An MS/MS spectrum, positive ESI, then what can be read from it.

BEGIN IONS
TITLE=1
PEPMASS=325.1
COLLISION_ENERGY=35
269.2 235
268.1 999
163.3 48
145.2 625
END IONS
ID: Tentative composition C15H21N2O6+. The call may need more than this one scan. Observed at 12.8 min.

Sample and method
Species named by the depositors: Spinacia oleracea
Instrument: LTQ-FT (Thermo Fisher Scientific)
This injection: tissue: leaf; organism: Spinacia oleracea; cultivar: Nihon
Study: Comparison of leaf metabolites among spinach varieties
